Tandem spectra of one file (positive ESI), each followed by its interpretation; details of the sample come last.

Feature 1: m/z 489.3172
Main peaks: 427.3167 [C26H44NaO3+ (loss of CH2O3)],471.3067 [C27H44NaO5+ (loss of H2O)],472.3132,489.3160 [precursor] | Other peaks: 135.1176 [C10H15+],153.0945,161.1385,184.0770,199.1221,201.1286 [C14H17O+],213.1618,215.0636,331.1153,413.2400,427.2339,428.3141,429.3107,430.3206,443.3073,444.3008,445.2549,445.3296 [C26H46NaO4+ (loss of CO2)],471.2132,472.2130,473.3113,487.2133,487.2769,487.3219
Result: C27H46NaO6+; most likely C27H46O6 as [M+Na]+. No structure assigned. Likely class: Steroids and steroid derivatives. Eluted at 312 s.
Possible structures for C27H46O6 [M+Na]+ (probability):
- CC(CCC(O)C(C)C(=O)O)C1CCC2C3C(O)CC4CC(O)CCC4(C)C3CC(O)C12C (0.07)
- CC(CCCC(C)(O)C(=O)O)C1CCC2C3C(O)CC4CC(O)CCC4(C)C3CC(O)C12C (0.05)
- something else (0.88)

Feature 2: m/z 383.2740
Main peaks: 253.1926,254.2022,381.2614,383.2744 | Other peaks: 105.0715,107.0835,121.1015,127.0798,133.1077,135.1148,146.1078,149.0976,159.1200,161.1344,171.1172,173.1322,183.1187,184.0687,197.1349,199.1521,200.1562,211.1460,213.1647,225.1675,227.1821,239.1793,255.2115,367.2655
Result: Ion formula probably C20H40NaO5+. Another ion of the same compound would help confirm this. Eluted at 319 s.

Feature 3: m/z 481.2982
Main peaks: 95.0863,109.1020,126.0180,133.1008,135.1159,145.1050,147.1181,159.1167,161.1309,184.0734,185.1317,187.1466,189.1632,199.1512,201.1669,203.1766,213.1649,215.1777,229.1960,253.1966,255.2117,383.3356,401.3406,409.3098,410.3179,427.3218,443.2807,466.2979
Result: Precursor loses SO3 to 401.3406. By mass alone: 159.1167 C12H15+, 133.1008 C10H13+, 126.0180 C5H4NO3+, 109.1020 C8H13+, 95.0863 C7H11+. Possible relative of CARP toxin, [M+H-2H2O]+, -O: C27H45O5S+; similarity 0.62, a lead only. Eluted at 319 s.

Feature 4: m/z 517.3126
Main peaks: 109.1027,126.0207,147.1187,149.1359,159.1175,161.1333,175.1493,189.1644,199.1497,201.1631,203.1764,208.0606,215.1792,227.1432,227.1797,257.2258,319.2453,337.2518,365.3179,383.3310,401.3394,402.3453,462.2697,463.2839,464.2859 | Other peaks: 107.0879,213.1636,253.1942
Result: Precursor loses C6H12O6 to 337.2518. By mass alone: 161.1333 C12H17+, 159.1175 C12H15+. Eluted at 320 s.

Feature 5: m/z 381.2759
Main peaks: 145.1020 [C11H13+],159.1178 [C12H15+],197.1316 [C15H17+],199.1485 [C15H19+],239.1760,253.1932 [C19H25+],254.2015,255.2094 [C19H27+] | Other peaks: 105.0728,107.0824,109.1029,119.0865 [C9H11+],121.1003 [C9H13+],127.0767,143.0861 [C11H11+],147.1174 [C11H15+],157.1017 [C12H13+],161.1343,171.1167 [C13H15+],172.1228,183.1158 [C14H15+],185.1283,211.1491 [C16H19+],213.1616,225.1643 [C17H21+],307.2401 [C23H31+ (loss of C3H6O2)],320.2241,379.2481
Result: Ion formula probably C26H37O2+. Another ion of the same compound would help confirm this. Eluted at 321 s.

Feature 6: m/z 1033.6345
Main peaks: 383.3280 [C27H43O+],384.3339,401.3412,462.2679,463.2836,481.2968,482.2998 | Other peaks: 159.1225,184.0729,215.1833,255.2102,271.2067,337.2402,365.3188 [C27H41+],366.3189,383.1757,385.3212,402.3445,419.3448,464.2892,465.2957,480.2755,481.1495,482.2104,483.3028,498.2890,499.2941,561.2819
Result: Ion formula probably C54H97O14S2+. Eluted at 326 s.

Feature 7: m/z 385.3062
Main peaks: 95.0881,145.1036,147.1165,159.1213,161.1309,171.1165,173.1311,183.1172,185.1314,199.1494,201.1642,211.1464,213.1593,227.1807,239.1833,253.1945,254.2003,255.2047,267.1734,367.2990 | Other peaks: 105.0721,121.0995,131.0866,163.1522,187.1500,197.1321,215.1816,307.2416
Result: By mass alone: 171.1165 C13H15+, 147.1165 C11H15+, 131.0866 C10H11+. Eluted at 330 s.

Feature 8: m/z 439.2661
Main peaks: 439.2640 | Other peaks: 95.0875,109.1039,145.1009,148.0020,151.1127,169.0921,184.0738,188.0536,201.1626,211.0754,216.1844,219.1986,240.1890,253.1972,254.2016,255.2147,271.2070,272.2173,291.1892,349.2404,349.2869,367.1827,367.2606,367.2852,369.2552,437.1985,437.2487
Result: By mass alone: 151.1127 C10H15O+, 145.1009 C11H13+. Eluted at 331 s.

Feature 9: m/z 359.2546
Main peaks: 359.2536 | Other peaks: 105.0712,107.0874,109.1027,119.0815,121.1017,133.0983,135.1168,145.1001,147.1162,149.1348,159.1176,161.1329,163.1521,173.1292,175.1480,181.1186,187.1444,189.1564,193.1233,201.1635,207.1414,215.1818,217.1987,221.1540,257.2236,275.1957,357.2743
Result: By mass alone: 161.1329 C12H17+, 159.1176 C12H15+, 147.1162 C11H15+, 135.1168 C10H15+, 121.1017 C9H13+. Eluted at 333 s.

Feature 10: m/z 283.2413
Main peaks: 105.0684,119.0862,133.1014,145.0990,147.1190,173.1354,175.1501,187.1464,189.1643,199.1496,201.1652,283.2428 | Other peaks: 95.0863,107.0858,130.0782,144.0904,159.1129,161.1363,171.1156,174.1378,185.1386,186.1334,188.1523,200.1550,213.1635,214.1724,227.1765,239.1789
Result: Composition C21H31+; not identified further. Eluted at 334 s.

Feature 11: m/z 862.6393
Main peaks: 369.2775 [C25H37O2+],370.2804,387.2874 [C25H39O3+],388.2906,445.2910 | Other peaks: 319.2424,337.2523 [C24H33O+],371.2858,389.2944,405.2987 [C25H41O4+],406.3021,423.3097 [C25H43O5+],440.3346 [C25H46NO5+],441.3379,442.2862,463.3018
Result: Ion formula probably C50H88NO10+. Another ion of the same compound would help confirm this. Eluted at 336 s.

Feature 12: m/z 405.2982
Main peaks: 135.1177 [C10H15+],147.1174 [C11H15+],159.1181,185.1319 [C14H17+],199.1471 [C15H19+],209.1348,213.1640 [C16H21+],225.1631,227.1422,227.1775 [C17H23+],337.2522 [C24H33O+ (loss of CH8O3)],369.2761 [C25H37O2+ (loss of 2 H2O)],370.2913 | Other peaks: 107.0883,119.0871,133.1026,145.1033,157.1025,161.1328 [C12H17+],183.1158 [C14H15+],187.1476 [C14H19+],197.1311 [C15H17+],201.1662,211.1447,215.1796 [C16H23+],239.1731,254.2049,259.1693 [C17H23O2+]
Result: Ion formula probably C25H41O4+. Another ion of the same compound would help confirm this. Eluted at 340 s.

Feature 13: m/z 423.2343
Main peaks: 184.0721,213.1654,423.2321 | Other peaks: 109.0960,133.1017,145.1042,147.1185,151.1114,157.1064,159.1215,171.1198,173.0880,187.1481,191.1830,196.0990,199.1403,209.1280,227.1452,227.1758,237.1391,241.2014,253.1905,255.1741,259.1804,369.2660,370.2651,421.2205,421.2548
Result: By mass alone: 133.1017 C10H13+. Eluted at 342 s.

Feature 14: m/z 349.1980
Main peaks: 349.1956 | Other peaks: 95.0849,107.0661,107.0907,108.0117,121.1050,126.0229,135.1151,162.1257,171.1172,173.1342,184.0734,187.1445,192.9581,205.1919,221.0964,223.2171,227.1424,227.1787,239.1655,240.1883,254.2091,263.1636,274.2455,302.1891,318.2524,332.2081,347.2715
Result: Precursor loses C6H10O5 to 187.1445. By mass alone: 171.1172 C13H15+. Eluted at 343 s.

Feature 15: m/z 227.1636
Main peaks: 97.0650 [C6H9O+],107.0851 [C8H11+],111.0452,125.0594 [C7H9O2+],135.0810,135.1171 [C10H15+ (loss of C3H8O3)],145.1014 [C11H13+ (loss of C2H10O3)],163.1128 [C11H15O+ (loss of C2H8O2)],181.1226 [C11H17O2+ (loss of C2H6O)] | Other peaks: 95.0826,105.0721,108.0908,109.0678,111.0818,112.0473,117.0720,119.0884,121.0651 [C8H9O+],121.1024,122.0751,123.0768,126.0641,127.0758 [C7H11O2+],130.0780,138.0674,153.1273 [C10H17O+ (loss of C3H6O2)],164.1163,182.1267
Result: C13H23O3+; most likely C13H22O3 as [M+H]+. No structure assigned. Eluted at 347 s.

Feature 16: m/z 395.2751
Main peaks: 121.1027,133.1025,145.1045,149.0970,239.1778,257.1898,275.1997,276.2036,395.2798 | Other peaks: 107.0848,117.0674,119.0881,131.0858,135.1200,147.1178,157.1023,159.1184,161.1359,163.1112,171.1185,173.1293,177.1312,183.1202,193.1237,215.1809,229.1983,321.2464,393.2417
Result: By mass alone: 149.0970 C10H13O+, 147.1178 C11H15+, 131.0858 C10H11+. Eluted at 360 s.

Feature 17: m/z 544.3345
Main peaks: 104.1068 [C5H14NO+],146.9850 [C4H4O4P+],339.2860 [C19H40NaO3+],485.2612 [C23H43NaO7P+ (loss of C3H9N)],486.2675 | Other peaks: 104.0875,121.0977,142.9306,144.0703,144.1062,147.9875,161.1416,164.1147,176.9927,184.0390,184.0756 [C12H10NO+],340.2416,367.2881,368.2884,369.2271,371.1593,387.2573,441.2263,442.2425,487.2603,489.3119,542.3938,544.3287
Result: C26H52NNaO7P+; most likely C26H52NO7P as [M+Na]+. No structure assigned. Eluted at 363 s.

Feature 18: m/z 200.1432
Main peaks: 170.0964 [C12H12N+ (loss of C2H6)],171.1026,200.1422 [precursor] | Other peaks: 130.0729,131.9667,143.0648,143.0804,157.0928,158.0888,168.0854,169.0876,171.0662,172.1046,175.0614,185.1237
Result: C14H18N+; most likely C14H17N as [M+H]+. No structure assigned. This scan alone may not settle the call. Eluted at 373 s.

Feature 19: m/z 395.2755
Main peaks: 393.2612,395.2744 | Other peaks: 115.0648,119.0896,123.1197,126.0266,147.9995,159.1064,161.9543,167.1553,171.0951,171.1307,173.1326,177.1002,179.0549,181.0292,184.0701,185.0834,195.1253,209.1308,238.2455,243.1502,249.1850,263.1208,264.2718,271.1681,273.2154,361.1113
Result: Candidate ion formulas, none certain: C18H39N2O7+, score 0.16. Eluted at 380 s.

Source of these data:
Source given for the study: animalia
MS platform: maXis
Preparation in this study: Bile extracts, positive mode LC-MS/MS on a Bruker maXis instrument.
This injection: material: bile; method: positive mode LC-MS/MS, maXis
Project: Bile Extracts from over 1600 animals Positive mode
